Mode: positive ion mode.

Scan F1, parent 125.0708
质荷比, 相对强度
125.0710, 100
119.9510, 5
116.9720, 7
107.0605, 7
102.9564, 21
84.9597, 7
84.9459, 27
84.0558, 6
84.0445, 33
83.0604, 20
Fragments: 107.0605 C6H7N2+, 84.0445 C4H6NO+, 83.0604 C4H7N2+. Composition C6H9N2O+; not identified further. Observed at 2.5 min.

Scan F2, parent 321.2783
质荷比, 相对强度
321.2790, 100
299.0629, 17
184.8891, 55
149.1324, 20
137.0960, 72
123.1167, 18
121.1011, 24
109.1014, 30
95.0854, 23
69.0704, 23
A weak lead: FA 21:3, C21H36O2, [M+H]+. Observed at 2.7 min.

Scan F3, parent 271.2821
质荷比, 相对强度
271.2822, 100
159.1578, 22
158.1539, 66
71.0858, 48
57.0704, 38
Ion C17H36NO+, likely [M+H]+ of C17H35NO; structure open. What was isolated is the M+1 isotope of that ion. Observed at 2.8 min.

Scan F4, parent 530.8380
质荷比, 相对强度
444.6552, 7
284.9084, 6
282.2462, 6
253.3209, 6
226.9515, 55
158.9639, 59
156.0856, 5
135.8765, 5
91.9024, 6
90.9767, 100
Reads as salt cluster ion (C5H9O12Cl2Na7K+). Observed at 5.7 min.

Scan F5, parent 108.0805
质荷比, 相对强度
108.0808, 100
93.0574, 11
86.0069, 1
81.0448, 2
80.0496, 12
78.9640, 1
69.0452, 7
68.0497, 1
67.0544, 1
Ion C7H10N+, likely [M+H]+ of C7H9N; structure open. Observed at 5.8 min.
Chance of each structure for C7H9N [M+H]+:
- 3-ethylpyridine, CCc1cccnc1: 0.08
- 2-ethylpyridine, CCc1ccccn1: 0.08
- 4-ethylpyridine, CCc1ccncc1: 0.06
- other: 0.78

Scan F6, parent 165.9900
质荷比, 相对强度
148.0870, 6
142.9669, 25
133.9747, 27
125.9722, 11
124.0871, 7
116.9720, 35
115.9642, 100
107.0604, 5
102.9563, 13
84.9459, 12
Reads as inorganic or metal-containing ion. Observed at 6.0 min.

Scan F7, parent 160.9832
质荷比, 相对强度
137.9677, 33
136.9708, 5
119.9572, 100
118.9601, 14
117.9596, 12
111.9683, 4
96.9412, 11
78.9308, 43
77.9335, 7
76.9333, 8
Reads as inorganic or metal-containing ion. Observed at 6.0 min.

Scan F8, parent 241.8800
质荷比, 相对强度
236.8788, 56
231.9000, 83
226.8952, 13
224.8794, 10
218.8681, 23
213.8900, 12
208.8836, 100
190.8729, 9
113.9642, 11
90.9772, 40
Reads as inorganic or metal-containing ion. Observed at 6.0 min.

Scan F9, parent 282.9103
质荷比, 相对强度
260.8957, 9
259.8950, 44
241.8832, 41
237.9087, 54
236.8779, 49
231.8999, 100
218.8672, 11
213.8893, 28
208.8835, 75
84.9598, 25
Reads as inorganic or metal-containing ion. Observed at 6.4 min.

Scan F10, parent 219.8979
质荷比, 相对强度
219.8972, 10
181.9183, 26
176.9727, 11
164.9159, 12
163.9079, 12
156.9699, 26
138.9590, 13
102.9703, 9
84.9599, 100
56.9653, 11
Reads as inorganic or metal-containing ion. Observed at 6.4 min.

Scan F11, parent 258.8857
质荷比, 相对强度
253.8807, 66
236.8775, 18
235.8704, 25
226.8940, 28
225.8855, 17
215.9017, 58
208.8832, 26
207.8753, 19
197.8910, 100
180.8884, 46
Reads as inorganic or metal-containing ion. Observed at 6.7 min.

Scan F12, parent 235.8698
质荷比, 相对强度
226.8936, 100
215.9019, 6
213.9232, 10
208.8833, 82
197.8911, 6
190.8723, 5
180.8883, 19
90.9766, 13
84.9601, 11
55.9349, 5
Reads as inorganic or metal-containing ion. Observed at 6.8 min.

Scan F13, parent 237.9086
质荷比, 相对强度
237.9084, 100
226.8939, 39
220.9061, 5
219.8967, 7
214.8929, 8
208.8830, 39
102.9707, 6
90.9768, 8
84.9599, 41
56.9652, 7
Reads as inorganic or metal-containing ion. Observed at 6.8 min.

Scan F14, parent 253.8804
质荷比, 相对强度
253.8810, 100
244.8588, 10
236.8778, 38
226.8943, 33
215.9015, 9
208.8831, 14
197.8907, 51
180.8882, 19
Reads as inorganic or metal-containing ion. Observed at 7.1 min.

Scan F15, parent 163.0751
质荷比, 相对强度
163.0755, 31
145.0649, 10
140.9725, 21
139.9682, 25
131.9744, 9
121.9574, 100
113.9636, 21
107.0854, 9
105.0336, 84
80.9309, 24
Ion C10H11O2+, likely [M+H]+ of C10H10O2; structure open. Some main peaks are unassigned, so the spectrum may be mixed. Observed at 10.3 min.

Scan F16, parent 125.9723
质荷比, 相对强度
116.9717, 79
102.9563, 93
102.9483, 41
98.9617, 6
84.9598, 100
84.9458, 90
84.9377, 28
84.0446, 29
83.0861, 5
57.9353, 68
Reads as inorganic or metal-containing ion. Observed at 10.4 min.

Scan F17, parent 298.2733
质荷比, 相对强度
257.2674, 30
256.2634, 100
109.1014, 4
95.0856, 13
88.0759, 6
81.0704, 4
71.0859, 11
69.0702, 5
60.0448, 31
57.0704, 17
Main product ions: 256.2634 C16H34NO+, 60.0448 C2H6NO+, 57.0704 C4H9+. Tentative composition C18H36NO2+. Observed at 10.8 min.
Chance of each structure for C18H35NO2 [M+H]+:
- N-acetylhexadecanamide, CCCCCCCCCCCCCCCC(=O)NC(C)=O: 0.17
- other: 0.83

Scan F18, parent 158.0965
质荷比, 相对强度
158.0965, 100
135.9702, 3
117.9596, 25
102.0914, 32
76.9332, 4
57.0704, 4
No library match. No confident formula. Observed at 11.3 min.

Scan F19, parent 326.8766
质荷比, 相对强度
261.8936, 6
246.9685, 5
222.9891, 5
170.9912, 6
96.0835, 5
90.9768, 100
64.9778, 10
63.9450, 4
Reads as inorganic or metal-containing ion. Observed at 13.9 min.

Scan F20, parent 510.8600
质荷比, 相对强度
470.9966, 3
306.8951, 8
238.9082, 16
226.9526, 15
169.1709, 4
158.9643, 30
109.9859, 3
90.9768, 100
Reads as inorganic or metal-containing ion. Observed at 13.9 min.

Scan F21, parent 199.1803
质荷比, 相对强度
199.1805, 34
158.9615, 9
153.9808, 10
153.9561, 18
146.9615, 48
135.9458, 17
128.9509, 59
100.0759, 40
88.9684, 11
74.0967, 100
Tentative composition C11H23N2O+. Observed at 15.1 min.

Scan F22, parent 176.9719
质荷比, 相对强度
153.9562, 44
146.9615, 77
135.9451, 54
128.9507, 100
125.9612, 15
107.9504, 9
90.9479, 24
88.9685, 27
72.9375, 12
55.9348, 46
Reads as inorganic or metal-containing ion. Observed at 15.8 min.

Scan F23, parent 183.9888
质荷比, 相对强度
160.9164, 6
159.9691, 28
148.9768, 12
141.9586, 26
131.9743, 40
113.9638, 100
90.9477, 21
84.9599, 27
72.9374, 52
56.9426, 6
Reads as inorganic or metal-containing ion. Observed at 15.9 min.

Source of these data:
MS platform: Q Exactive
Run type: blank
Dataset: ONR Primary - Rat - fecal
MassIVE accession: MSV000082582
